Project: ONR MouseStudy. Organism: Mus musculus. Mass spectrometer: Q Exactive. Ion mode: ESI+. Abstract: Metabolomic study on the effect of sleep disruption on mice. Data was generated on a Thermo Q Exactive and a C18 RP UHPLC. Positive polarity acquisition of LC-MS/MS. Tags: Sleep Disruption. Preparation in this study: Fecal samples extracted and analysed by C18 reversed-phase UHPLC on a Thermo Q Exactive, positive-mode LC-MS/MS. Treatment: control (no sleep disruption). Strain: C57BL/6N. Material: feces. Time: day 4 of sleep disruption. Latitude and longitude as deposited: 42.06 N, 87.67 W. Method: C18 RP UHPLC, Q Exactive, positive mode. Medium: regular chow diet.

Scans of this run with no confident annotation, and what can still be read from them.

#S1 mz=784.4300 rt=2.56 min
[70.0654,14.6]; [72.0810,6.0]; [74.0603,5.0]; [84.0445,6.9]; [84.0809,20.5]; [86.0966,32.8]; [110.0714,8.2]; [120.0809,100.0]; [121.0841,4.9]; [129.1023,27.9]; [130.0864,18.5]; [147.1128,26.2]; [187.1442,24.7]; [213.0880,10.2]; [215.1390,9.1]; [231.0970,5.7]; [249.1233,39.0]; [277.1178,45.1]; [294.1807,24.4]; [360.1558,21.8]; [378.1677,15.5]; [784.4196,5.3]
Fragments with one fitting formula: 120.0809 C8H10N+, 86.0966 C5H12N+, 84.0809 C5H10N+, 84.0445 C4H6NO+, 74.0603 C3H8NO+, 72.0810 C4H10N+, 70.0654 C4H8N+. Commonly read as 120.0809 (phenylalanine immonium), 86.0966 (leucine or isoleucine immonium), 84.0809 (lysine or pipecolate immonium), though other structures fit.

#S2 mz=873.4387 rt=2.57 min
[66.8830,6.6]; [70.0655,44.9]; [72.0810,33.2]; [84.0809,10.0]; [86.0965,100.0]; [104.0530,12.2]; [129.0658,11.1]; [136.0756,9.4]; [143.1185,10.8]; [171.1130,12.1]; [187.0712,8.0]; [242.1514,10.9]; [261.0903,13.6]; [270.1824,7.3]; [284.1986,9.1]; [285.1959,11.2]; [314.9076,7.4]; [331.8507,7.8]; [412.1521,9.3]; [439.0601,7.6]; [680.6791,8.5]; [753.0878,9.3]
Fragments with one fitting formula: 86.0965 C5H12N+, 84.0809 C5H10N+, 72.0810 C4H10N+, 70.0655 C4H8N+. Commonly read as 86.0965 (leucine or isoleucine immonium), 70.0655 (proline immonium), though other structures fit.

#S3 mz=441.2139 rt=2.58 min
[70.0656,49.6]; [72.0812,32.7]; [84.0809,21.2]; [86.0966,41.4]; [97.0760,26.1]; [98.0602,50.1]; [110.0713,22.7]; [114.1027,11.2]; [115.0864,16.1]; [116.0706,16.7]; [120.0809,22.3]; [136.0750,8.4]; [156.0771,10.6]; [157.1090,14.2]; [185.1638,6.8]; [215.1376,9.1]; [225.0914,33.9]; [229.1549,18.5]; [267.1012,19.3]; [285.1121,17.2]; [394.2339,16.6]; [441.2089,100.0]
Fragments with one fitting formula: 120.0809 C8H10N+, 116.0706 C5H10NO2+, 115.0864 C5H11N2O+, 97.0760 C5H9N2+, 86.0966 C5H12N+, 84.0809 C5H10N+, 72.0812 C4H10N+, 70.0656 C4H8N+. Commonly read as 120.0809 (phenylalanine immonium), 86.0966 (leucine or isoleucine immonium), 84.0809 (lysine or pipecolate immonium), though other structures fit. Formula candidates: C23H29N4O5+ (score 0.09, explains 96%).

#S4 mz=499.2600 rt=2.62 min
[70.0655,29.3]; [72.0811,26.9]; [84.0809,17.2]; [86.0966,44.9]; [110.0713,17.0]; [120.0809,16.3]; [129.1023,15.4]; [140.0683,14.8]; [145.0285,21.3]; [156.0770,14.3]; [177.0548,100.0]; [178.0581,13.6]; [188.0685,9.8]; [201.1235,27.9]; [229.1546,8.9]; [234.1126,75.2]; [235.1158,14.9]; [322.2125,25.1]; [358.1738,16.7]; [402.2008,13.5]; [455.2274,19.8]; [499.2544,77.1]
Fragments with one fitting formula: 120.0809 C8H10N+, 86.0966 C5H12N+, 84.0809 C5H10N+, 72.0811 C4H10N+, 70.0655 C4H8N+. Commonly read as 120.0809 (phenylalanine immonium), 86.0966 (leucine or isoleucine immonium), 84.0809 (lysine or pipecolate immonium), though other structures fit.

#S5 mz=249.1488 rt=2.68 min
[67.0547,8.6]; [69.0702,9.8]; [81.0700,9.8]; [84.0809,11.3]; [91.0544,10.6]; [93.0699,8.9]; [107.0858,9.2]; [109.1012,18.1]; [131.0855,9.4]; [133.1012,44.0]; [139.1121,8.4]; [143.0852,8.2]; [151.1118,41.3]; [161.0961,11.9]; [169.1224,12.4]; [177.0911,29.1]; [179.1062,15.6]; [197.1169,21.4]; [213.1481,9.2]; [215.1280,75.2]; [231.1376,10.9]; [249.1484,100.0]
Losses from the precursor: H2O to 231.1376. Fragments with one fitting formula: 143.0852 C11H11+, 133.1012 C10H13+, 131.0855 C10H11+, 109.1012 C8H13+, 107.0858 C8H11+, 93.0699 C7H9+, 91.0544 C7H7+, 84.0809 C5H10N+, 81.0700 C6H9+, 69.0702 C5H9+, 67.0547 C5H7+.

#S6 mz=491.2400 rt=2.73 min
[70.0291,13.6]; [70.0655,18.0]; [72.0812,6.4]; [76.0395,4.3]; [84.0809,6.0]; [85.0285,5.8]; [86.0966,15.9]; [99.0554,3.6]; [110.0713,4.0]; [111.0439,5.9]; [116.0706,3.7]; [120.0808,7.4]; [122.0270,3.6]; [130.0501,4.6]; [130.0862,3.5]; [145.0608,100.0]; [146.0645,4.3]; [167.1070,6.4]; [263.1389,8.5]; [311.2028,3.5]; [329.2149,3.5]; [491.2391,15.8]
Fragments with one fitting formula: 120.0808 C8H10N+, 86.0966 C5H12N+, 85.0285 C4H5O2+, 84.0809 C5H10N+, 72.0812 C4H10N+, 70.0655 C4H8N+, 70.0291 C3H4NO+. Commonly read as 86.0966 (leucine or isoleucine immonium), 70.0655 (proline immonium), though other structures fit.

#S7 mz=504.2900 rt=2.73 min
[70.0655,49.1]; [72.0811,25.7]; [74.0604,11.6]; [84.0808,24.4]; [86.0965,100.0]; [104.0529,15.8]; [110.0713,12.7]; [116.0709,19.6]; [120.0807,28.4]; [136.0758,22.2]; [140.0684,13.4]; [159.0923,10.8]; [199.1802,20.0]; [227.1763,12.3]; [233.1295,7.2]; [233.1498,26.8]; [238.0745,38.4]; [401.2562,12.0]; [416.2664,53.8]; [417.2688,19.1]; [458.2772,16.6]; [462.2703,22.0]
Fragments with one fitting formula: 120.0807 C8H10N+, 116.0709 C5H10NO2+, 86.0965 C5H12N+, 84.0808 C5H10N+, 74.0604 C3H8NO+, 72.0811 C4H10N+, 70.0655 C4H8N+. Commonly read as 120.0807 (phenylalanine immonium), 86.0965 (leucine or isoleucine immonium), 84.0808 (lysine or pipecolate immonium), though other structures fit.

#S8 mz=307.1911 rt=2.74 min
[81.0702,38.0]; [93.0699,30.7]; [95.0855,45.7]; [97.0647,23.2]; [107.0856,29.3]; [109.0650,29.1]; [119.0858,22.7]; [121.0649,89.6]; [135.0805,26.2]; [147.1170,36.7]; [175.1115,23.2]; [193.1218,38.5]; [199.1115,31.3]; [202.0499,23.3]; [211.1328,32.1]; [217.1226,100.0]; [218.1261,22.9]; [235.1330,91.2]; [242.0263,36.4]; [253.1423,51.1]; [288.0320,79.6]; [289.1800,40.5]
Losses from the precursor: H2O to 289.1800. Fragments with one fitting formula: 147.1170 C11H15+, 119.0858 C9H11+, 107.0856 C8H11+, 95.0855 C7H11+, 93.0699 C7H9+, 81.0702 C6H9+.

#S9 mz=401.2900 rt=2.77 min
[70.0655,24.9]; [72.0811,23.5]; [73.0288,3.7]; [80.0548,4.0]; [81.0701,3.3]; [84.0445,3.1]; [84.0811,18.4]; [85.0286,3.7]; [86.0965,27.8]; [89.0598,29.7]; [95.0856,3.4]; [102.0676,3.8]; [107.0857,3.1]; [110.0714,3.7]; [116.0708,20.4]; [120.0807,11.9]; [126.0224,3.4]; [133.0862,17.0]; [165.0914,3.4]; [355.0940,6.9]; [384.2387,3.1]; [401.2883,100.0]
Fragments with one fitting formula: 120.0807 C8H10N+, 116.0708 C5H10NO2+, 107.0857 C8H11+, 95.0856 C7H11+, 89.0598 C4H9O2+, 86.0965 C5H12N+, 85.0286 C4H5O2+, 84.0811 C5H10N+, 84.0445 C4H6NO+, 81.0701 C6H9+, 73.0288 C3H5O2+, 72.0811 C4H10N+, 70.0655 C4H8N+. Commonly read as 120.0807 (phenylalanine immonium), 89.0598 (polyethylene glycol unit), 86.0965 (leucine or isoleucine immonium), though other structures fit.

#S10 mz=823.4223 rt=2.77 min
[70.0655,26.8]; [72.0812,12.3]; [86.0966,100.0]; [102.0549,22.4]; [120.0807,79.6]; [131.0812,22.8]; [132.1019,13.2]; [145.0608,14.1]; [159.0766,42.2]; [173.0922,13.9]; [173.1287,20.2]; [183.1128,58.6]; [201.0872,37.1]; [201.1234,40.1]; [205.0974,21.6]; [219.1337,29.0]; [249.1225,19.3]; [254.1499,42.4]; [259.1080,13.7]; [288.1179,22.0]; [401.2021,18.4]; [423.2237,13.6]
Ion C37H59N8O13+, likely [M+H]+ of C37H58N8O13; structure open. Confidence 0.77.
Peaks:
70.0655: C4H8N+
72.0812: C4H10N+
86.0966: C5H12N+
102.0549: C4H8NO2+
120.0807: C8H10N+
131.0812: C5H11N2O2+
132.1019: C6H14NO2+
145.0608: C5H9N2O3+
159.0766: C6H11N2O3+
173.0922: C7H13N2O3+
173.1287: C8H17N2O2+
183.1128: C9H15N2O2+
201.1234: C9H17N2O3+
205.0974: C11H13N2O2+
254.1499: C12H20N3O3+
259.1080: C14H15N2O3+

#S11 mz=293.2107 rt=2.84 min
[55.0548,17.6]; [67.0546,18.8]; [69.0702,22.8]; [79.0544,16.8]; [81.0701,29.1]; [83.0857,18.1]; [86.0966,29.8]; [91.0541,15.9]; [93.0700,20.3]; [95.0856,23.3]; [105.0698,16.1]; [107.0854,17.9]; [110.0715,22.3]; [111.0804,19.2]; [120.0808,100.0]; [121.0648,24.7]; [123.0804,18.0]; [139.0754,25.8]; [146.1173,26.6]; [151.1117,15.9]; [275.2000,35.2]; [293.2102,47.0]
Losses from the precursor: H2O to 275.2000. Fragments with one fitting formula: 107.0854 C8H11+, 105.0698 C8H9+, 95.0856 C7H11+, 93.0700 C7H9+, 91.0541 C7H7+, 86.0966 C5H12N+, 83.0857 C6H11+, 81.0701 C6H9+, 79.0544 C6H7+, 69.0702 C5H9+, 67.0546 C5H7+, 55.0548 C4H7+. Commonly read as 91.0541 (benzyl or tropylium), 86.0966 (leucine or isoleucine immonium), though other structures fit.

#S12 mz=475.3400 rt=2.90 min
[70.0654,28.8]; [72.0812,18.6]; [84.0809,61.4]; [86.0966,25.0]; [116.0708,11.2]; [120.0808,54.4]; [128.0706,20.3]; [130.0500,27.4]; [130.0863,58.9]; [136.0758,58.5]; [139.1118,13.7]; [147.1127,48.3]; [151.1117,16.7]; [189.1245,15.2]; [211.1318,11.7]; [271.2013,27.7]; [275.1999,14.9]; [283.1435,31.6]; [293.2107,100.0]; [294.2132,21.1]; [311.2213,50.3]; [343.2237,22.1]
Fragments with one fitting formula: 130.0500 C5H8NO3+, 120.0808 C8H10N+, 116.0708 C5H10NO2+, 86.0966 C5H12N+, 84.0809 C5H10N+, 72.0812 C4H10N+, 70.0654 C4H8N+. Commonly read as 120.0808 (phenylalanine immonium), 86.0966 (leucine or isoleucine immonium), 84.0809 (lysine or pipecolate immonium), though other structures fit.

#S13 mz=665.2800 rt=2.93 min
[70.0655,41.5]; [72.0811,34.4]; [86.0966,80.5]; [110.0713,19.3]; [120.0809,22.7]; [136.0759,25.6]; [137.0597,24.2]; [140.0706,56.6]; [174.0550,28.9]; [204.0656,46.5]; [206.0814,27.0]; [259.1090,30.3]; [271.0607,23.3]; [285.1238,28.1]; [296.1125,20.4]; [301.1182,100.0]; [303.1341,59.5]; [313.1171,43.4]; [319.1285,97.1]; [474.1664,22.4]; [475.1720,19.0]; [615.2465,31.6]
Ion C34H41N4O10+, likely [M+H]+ of C34H40N4O10; structure open. Confidence 0.78.
Peaks:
70.0655: C4H8N+
72.0811: C4H10N+
86.0966: C5H12N+
110.0713: C5H8N3+
120.0809: C8H10N+
136.0759: C8H10NO+
137.0597: C8H9O2+
140.0706: C7H10NO2+
174.0550: C10H8NO2+
204.0656: C11H10NO3+
206.0814: C11H12NO3+
259.1090: C14H15N2O3+
285.1238: C16H17N2O3+
296.1125: C14H18NO6+
301.1182: C16H17N2O4+
303.1341: C16H19N2O4+
313.1171: C17H17N2O4+
319.1285: C16H19N2O5+
474.1664: C26H24N3O6+ (C8H17NO4 lost)
615.2465: C33H35N4O8+ (CH6O2 lost)

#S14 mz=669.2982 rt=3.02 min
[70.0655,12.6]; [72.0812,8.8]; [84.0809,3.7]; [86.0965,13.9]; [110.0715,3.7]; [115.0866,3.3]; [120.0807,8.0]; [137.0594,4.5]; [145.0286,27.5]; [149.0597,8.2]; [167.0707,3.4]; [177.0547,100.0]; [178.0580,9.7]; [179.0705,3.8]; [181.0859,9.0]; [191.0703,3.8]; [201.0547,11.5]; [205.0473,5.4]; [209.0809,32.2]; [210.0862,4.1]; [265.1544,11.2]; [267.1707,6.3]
Tentative composition C35H45N2O11+. This scan alone may not settle the call. Confidence 0.70.
Peaks:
70.0655: C4H8N+
72.0812: C4H10N+
86.0965: C5H12N+
120.0807: C8H10N+
137.0594: C8H9O2+
145.0286: C9H5O2+
149.0597: C9H9O2+
177.0547: C10H9O3+
181.0859: C10H13O3+
201.0547: C12H9O3+
209.0809: C11H13O4+
265.1544: C14H21N2O3+
267.1707: C14H23N2O3+

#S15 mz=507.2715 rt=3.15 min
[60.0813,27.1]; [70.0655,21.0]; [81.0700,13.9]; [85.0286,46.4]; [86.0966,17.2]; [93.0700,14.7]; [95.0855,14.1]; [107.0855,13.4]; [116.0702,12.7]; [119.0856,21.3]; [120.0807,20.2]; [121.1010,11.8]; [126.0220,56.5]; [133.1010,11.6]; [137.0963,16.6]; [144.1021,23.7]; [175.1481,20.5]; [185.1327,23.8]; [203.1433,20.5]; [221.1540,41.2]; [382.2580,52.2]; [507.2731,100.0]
Ion C23H43N2O8S+, likely [M+H]+ of C23H42N2O8S; structure open. Confidence 0.76.
Peaks:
60.0813: C3H10N+
70.0655: C4H8N+
81.0700: C6H9+
85.0286: C4H5O2+
86.0966: C5H12N+
93.0700: C7H9+
95.0855: C7H11+
107.0855: C8H11+
116.0702: C5H10NO2+
119.0856: C9H11+
120.0807: C8H10N+
121.1010: C9H13+
126.0220: C2H8NO3S+
133.1010: C10H13+
137.0963: C9H13O+
144.1021: C7H14NO2+
175.1481: C13H19+
185.1327: C14H17+
203.1433: C14H19O+
221.1540: C14H21O2+
382.2580: C21H36NO5+ (C2H7NO3S lost)
507.2731: C23H43N2O8S+ precursor
Ranked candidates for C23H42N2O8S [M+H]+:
C[N+](C)(C)CC(CC(=O)[O-])OC(=O)CCCCCCCC=CCCCC(=O)NCCS(=O)(=O)O (in silico) 0.11
other 0.89

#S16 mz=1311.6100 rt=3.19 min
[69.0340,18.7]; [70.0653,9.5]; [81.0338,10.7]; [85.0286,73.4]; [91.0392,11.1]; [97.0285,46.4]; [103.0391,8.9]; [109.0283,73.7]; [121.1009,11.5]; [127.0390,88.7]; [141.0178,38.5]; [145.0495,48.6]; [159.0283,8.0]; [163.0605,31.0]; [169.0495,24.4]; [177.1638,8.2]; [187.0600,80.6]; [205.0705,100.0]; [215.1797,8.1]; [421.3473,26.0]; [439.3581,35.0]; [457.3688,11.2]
Ion C61H99O30+, likely [M+H]+ of C61H98O30; structure open. Confidence 0.90.
Peaks:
69.0340: C4H5O+
81.0338: C5H5O+
85.0286: C4H5O2+
91.0392: C3H7O3+
97.0285: C5H5O2+
103.0391: C4H7O3+
109.0283: C6H5O2+
121.1009: C9H13+
127.0390: C6H7O3+
141.0178: C6H5O4+
145.0495: C6H9O4+
159.0283: C6H7O5+
163.0605: C6H11O5+
169.0495: C8H9O4+
177.1638: C13H21+
187.0600: C8H11O5+
205.0705: C8H13O6+
215.1797: C16H23+
421.3473: C30H45O+
439.3581: C30H47O2+
457.3688: C30H49O3+

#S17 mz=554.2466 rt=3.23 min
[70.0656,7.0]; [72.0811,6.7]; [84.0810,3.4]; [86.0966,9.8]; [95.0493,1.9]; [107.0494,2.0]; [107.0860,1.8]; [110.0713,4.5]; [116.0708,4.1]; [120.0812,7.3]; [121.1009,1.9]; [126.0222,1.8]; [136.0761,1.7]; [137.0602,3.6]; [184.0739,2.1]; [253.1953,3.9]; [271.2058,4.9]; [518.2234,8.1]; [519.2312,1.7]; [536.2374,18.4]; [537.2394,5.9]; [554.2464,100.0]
Losses from the precursor: H2O to 536.2374, 2 H2O to 518.2234. Fragments with one fitting formula: 121.1009 C9H13+, 120.0812 C8H10N+, 116.0708 C5H10NO2+, 107.0860 C8H11+, 86.0966 C5H12N+, 84.0810 C5H10N+, 72.0811 C4H10N+, 70.0656 C4H8N+. Commonly read as 120.0812 (phenylalanine immonium), 84.0810 (lysine or pipecolate immonium), 70.0656 (proline immonium), though other structures fit. Formula candidates: C27H37N3NaO8+ (score 0.27, explains 94%).

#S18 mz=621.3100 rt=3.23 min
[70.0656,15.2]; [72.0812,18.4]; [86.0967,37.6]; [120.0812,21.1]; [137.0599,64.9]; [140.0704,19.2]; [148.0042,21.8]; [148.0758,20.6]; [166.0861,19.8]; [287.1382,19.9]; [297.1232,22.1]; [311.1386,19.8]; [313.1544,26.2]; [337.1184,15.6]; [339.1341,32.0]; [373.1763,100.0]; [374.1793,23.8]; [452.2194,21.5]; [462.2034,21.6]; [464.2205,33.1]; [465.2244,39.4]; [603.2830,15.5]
Fragments with one fitting formula: 120.0812 C8H10N+, 86.0967 C5H12N+, 72.0812 C4H10N+, 70.0656 C4H8N+. Commonly read as 120.0812 (phenylalanine immonium), 86.0967 (leucine or isoleucine immonium), 70.0656 (proline immonium), though other structures fit.

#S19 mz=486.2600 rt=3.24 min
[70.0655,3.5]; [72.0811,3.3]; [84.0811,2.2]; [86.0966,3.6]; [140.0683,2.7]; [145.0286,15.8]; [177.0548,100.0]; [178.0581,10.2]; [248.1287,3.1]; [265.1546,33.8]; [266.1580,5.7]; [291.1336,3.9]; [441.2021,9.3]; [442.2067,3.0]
Formula candidates: C26H36N3O6+ (score 0.08, explains 97%).

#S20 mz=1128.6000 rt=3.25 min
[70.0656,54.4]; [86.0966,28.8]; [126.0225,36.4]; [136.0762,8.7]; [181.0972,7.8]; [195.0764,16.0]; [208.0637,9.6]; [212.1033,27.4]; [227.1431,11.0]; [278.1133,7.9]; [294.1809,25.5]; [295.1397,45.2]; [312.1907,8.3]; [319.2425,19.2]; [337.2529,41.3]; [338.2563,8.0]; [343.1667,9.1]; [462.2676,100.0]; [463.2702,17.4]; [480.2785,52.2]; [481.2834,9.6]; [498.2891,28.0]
Fragments with one fitting formula: 86.0966 C5H12N+, 70.0656 C4H8N+. Commonly read as 86.0966 (leucine or isoleucine immonium), 70.0656 (proline immonium), though other structures fit.

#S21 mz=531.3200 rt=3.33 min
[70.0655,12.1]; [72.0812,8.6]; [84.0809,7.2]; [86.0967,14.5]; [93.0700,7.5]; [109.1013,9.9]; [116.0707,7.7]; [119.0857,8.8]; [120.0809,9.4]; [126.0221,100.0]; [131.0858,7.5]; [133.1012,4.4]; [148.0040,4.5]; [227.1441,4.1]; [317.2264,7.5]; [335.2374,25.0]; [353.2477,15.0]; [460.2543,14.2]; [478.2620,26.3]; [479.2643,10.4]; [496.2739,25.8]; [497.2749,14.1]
Fragments with one fitting formula: 131.0858 C10H11+, 120.0809 C8H10N+, 119.0857 C9H11+, 116.0707 C5H10NO2+, 109.1013 C8H13+, 93.0700 C7H9+, 86.0967 C5H12N+, 84.0809 C5H10N+, 72.0812 C4H10N+, 70.0655 C4H8N+.

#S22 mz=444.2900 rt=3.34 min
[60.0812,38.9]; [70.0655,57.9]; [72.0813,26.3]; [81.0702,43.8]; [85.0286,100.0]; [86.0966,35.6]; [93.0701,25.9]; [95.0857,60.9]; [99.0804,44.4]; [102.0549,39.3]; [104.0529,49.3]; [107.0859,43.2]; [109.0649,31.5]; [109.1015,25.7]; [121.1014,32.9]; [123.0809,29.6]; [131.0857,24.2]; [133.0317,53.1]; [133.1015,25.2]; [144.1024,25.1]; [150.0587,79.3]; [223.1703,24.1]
Fragments with one fitting formula: 133.1015 C10H13+, 131.0857 C10H11+, 121.1014 C9H13+, 109.1015 C8H13+, 107.0859 C8H11+, 102.0549 C4H8NO2+, 95.0857 C7H11+, 93.0701 C7H9+, 86.0966 C5H12N+, 85.0286 C4H5O2+, 81.0702 C6H9+, 72.0813 C4H10N+, 70.0655 C4H8N+, 60.0812 C3H10N+. Commonly read as 86.0966 (leucine or isoleucine immonium), 85.0286 (the acylcarnitine marker), 70.0655 (proline immonium), though other structures fit.
